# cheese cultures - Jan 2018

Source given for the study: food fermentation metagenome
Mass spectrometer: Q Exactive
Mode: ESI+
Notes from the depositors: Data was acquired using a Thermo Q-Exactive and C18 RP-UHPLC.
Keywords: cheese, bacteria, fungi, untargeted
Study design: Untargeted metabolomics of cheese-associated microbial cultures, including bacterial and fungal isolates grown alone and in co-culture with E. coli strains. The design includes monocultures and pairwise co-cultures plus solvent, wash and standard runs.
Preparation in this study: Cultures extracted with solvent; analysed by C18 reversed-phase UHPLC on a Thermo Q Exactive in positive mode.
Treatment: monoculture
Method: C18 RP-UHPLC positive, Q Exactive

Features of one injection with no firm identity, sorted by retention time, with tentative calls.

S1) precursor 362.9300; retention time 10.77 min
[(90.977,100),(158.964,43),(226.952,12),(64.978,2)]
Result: Probably not a sample metabolite as such: salt cluster ion, C2H9O10SNa6+. (p = 0.97)

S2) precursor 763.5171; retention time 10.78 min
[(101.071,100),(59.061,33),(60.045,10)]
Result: Small ions: 101.071 C4H9N2O+, 60.045 C2H6NO+, 59.061 C2H7N2+. No confident formula. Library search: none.

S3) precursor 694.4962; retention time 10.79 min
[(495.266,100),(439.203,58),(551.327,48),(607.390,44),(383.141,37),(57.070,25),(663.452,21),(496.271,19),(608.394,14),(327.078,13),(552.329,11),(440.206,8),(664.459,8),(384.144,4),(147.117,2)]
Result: Losses from the precursor: CH5N to 663.452. Small ions: 57.070 C4H9+. No confident formula. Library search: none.

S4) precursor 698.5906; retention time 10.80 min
[(383.317,100) "C23H43O4+",(71.049,77) "C4H7O+",(95.086,69) "C7H11+",(81.070,60) "C6H9+",(409.333,50) "C25H45O4+",(83.085,42) "C6H11+",(109.101,41) "C8H13+",(407.316,40),(381.300,34) "C23H41O4+",(71.086,33) "C5H11+",(69.070,32) "C5H9+",(57.070,31) "C4H9+",(67.055,29) "C5H7+",(575.504,15),(97.101,13) "C7H13+",(135.117,13) "C10H15+",(384.319,12),(410.335,11)]
Result: Ion formula probably C41H80NO7+.

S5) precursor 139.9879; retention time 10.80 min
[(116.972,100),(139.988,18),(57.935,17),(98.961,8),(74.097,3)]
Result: Probably not a sample metabolite as such: nickel adduct ion, NiC4H6N2+. (p = 0.60)

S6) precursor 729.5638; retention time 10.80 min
[(729.564,100) "precursor",(95.085,62) "C7H11+",(81.070,59) "C6H9+",(321.239,56) "C18H34NaO3+",(71.049,55) "C4H7O+",(69.070,49) "C5H9+",(83.086,40) "C6H11+",(109.101,34) "C8H13+",(71.086,33) "C5H11+",(447.306,32) "C25H44NaO5+",(121.101,25) "C9H13+",(97.101,25) "C7H13+",(57.070,24) "C4H9+",(67.055,23) "C5H7+",(409.331,22),(319.223,22) "C18H32NaO3+",(55.055,21) "C4H7+",(93.070,21) "C7H9+"]
Result: Ion formula probably C43H78NaO7+.

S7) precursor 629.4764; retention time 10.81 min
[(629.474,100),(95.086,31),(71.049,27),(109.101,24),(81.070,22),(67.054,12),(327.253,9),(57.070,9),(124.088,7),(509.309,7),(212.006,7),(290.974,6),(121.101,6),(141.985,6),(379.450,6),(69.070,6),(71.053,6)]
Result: Tentative formulas, best first: C39H65O6+ (score 0.65, explains 71%). The first would be C39H64O6 as [M+H]+. Assuming C39H65O6+: fragment formulas: 327.253 C19H35O4+, 121.101 C9H13+, 109.101 C8H13+, 95.086 C7H11+, 81.070 C6H9+, 71.049 C4H7O+, 69.070 C5H9+, 67.054 C5H7+, 57.070 C4H9+. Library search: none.

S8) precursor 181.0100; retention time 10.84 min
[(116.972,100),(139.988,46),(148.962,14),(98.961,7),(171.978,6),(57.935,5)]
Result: Reads as inorganic or metal-containing ion. (p = 0.80)

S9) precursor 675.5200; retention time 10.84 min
[(675.518,100) "precursor",(309.279,73) "C20H37O2+",(95.086,64) "C7H11+",(81.070,64) "C6H9+",(381.300,62) "C23H41O4+",(71.049,46) "C4H7O+",(121.101,43) "C9H13+",(109.101,43) "C8H13+",(83.086,42) "C6H11+",(67.055,40) "C5H7+",(69.070,40) "C5H9+",(89.060,40),(57.070,37) "C4H9+",(405.299,32),(71.086,31) "C5H11+",(155.068,30) "C6H12NaO3+",(135.117,28) "C10H15+",(97.101,27) "C7H13+"]
Result: Ion formula probably C39H72NaO7+.

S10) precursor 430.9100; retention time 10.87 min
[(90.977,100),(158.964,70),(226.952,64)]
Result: Reads as inorganic or metal-containing ion. (p = 0.80)

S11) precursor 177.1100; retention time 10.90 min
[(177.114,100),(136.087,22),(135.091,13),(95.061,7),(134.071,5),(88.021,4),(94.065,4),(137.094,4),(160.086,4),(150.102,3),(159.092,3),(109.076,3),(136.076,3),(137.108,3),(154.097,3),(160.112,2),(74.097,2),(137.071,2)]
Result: Small ions: 109.076 C6H9N2+, 95.061 C5H7N2+, 94.065 C6H8N+, 74.097 C4H12N+. No confident formula. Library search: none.

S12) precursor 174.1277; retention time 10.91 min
[(174.128,100) "precursor",(132.081,17) "C9H10N+",(158.071,6),(118.065,5) "C8H8N+",(133.076,3),(157.076,2),(59.049,2),(159.105,2) "C11H13N+•",(134.071,2),(132.987,2),(145.088,2),(118.968,1),(134.083,1),(146.095,1),(122.911,1),(117.058,1)]
Result: Tentatively 2,2,4-Trimethyl-1,2-dihydroquinoline, CC1=CC(C)(C)Nc2ccccc21 (C12H15N, [M+H]+). (p = 0.60).
Possible structures for C12H15N [M+H]+ (probability): 2,2,4-Trimethyl-1,2-dihydroquinoline, CC1=CC(C)(C)Nc2ccccc21: 0.60 | something else: 0.40

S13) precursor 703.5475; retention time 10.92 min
[(309.278,100) "C20H37O2+",(703.548,97) "precursor",(95.086,89) "C7H11+",(81.070,85) "C6H9+",(321.239,76) "C18H34NaO3+",(89.060,60),(71.049,58) "C4H7O+",(71.086,50) "C5H11+",(407.315,47),(293.208,47) "C16H30NaO3+",(109.101,46) "C8H13+",(67.055,45) "C5H7+",(69.070,43) "C5H9+",(57.070,43) "C4H9+",(83.086,37) "C6H11+",(405.299,35),(93.070,35) "C7H9+",(121.101,29) "C9H13+"]
Result: Ion formula probably C41H76NaO7+.

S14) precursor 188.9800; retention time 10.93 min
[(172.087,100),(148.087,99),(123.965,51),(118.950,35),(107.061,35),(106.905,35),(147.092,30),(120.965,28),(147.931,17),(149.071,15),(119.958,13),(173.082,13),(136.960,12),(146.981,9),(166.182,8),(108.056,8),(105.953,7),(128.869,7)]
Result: No confident formula. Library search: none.

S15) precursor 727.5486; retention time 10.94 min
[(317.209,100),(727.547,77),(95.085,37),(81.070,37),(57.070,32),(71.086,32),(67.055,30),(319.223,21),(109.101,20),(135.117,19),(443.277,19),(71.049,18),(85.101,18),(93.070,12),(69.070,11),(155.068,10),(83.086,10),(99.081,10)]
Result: Small ions: 135.117 C10H15+, 109.101 C8H13+, 99.081 C6H11O+, 95.085 C7H11+, 93.070 C7H9+, 85.101 C6H13+, 83.086 C6H11+, 81.070 C6H9+, 71.086 C5H11+, 71.049 C4H7O+, 69.070 C5H9+, 67.055 C5H7+, 57.070 C4H9+. No confident formula. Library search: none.

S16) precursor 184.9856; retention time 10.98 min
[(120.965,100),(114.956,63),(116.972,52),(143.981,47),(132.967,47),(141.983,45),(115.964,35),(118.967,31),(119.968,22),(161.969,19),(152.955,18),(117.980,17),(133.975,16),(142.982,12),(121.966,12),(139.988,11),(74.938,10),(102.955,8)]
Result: Reads as inorganic or metal-containing ion. (p = 0.80)

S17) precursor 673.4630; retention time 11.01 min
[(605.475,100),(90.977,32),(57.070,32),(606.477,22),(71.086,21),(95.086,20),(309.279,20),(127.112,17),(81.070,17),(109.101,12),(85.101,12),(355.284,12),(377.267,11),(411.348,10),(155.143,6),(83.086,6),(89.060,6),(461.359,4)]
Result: Small ions: 155.143 C10H19O+, 127.112 C8H15O+, 109.101 C8H13+, 95.086 C7H11+, 89.060 C4H9O2+, 85.101 C6H13+, 83.086 C6H11+, 81.070 C6H9+, 71.086 C5H11+, 57.070 C4H9+. No confident formula. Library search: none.

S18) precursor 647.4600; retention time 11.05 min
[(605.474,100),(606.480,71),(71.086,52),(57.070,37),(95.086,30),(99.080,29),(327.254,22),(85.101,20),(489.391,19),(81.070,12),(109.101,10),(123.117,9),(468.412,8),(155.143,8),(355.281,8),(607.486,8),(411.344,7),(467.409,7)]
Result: Small ions: 155.143 C10H19O+, 123.117 C9H15+, 109.101 C8H13+, 99.080 C6H11O+, 95.086 C7H11+, 85.101 C6H13+, 81.070 C6H9+, 71.086 C5H11+, 57.070 C4H9+. No confident formula. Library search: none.

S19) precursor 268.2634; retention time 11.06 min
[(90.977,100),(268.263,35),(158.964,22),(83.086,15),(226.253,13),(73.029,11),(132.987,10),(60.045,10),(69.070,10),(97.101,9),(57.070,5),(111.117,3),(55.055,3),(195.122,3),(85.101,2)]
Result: Ion formula probably C17H34NO+. This spectrum alone may not be enough to confirm it. Much of the strong signal is not assigned to this ion.

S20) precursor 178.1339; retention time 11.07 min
[(178.134,100) "precursor",(136.088,25) "C7H10N3+",(137.107,20) "C8H13N2+",(88.021,15),(161.107,14) "C10H13N2+",(137.071,8),(96.081,6) "C6H10N+",(138.092,5),(95.060,5) "C5H7N2+",(119.049,5),(137.082,5),(150.102,5) "C8H12N3+",(83.061,4) "C4H7N2+",(94.065,4) "C6H8N+",(97.076,4) "C5H9N2+",(120.081,4) "C8H10N+",(87.081,3),(96.056,3) "C4H6N3+"]
Result: Ion formula probably C10H16N3+. (p = 0.78)

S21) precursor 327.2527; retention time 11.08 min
[(71.086,100) "C5H11+",(99.080,54) "C6H11O+",(327.253,43) "precursor",(57.070,34) "C4H9+",(95.086,25) "C7H11+",(81.070,23) "C6H9+",(155.143,23) "C10H19O+",(85.101,23) "C6H13+",(90.977,18),(263.890,11),(127.112,3),(67.054,3),(137.132,3),(69.070,3),(72.089,2),(235.898,2)]
Result: Ion formula probably C19H35O4+. Possibly formed in the source. (p = 0.84)

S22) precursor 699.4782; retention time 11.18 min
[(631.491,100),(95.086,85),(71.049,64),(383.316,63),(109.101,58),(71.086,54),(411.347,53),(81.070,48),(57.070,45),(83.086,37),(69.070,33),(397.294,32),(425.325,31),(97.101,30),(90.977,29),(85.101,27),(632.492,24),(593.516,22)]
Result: Small ions: 109.101 C8H13+, 97.101 C7H13+, 95.086 C7H11+, 85.101 C6H13+, 83.086 C6H11+, 81.070 C6H9+, 71.086 C5H11+, 71.049 C4H7O+, 69.070 C5H9+, 57.070 C4H9+. No confident formula. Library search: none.

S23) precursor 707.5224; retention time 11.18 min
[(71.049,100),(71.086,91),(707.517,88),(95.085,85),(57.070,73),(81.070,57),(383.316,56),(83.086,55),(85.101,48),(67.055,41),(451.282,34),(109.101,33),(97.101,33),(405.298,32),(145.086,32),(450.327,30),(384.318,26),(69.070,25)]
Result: Small ions: 145.086 C7H13O3+, 109.101 C8H13+, 97.101 C7H13+, 95.085 C7H11+, 85.101 C6H13+, 83.086 C6H11+, 81.070 C6H9+, 71.086 C5H11+, 71.049 C4H7O+, 69.070 C5H9+, 67.055 C5H7+, 57.070 C4H9+. No confident formula. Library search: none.

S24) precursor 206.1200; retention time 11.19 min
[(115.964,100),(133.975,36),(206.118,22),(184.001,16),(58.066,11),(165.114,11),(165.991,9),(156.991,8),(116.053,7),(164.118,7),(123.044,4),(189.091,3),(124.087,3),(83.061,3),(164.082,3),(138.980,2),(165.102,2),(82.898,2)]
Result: Small ions: 58.066 C3H8N+. No confident formula. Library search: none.

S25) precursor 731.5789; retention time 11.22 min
[(731.580,100) "precursor",(95.086,46) "C7H11+",(81.070,43) "C6H9+",(71.086,43) "C5H11+",(69.070,36) "C5H9+",(83.086,35) "C6H11+",(71.049,32) "C4H7O+",(57.070,30) "C4H9+",(323.255,27) "C18H36NaO3+",(67.055,27) "C5H7+",(109.101,27) "C8H13+",(449.324,24),(97.101,23) "C7H13+",(321.240,23) "C18H34NaO3+",(99.080,22) "C6H11O+",(135.117,19) "C10H15+",(121.101,19) "C9H13+",(409.329,16)]
Result: Ion formula probably C43H80NaO7+.
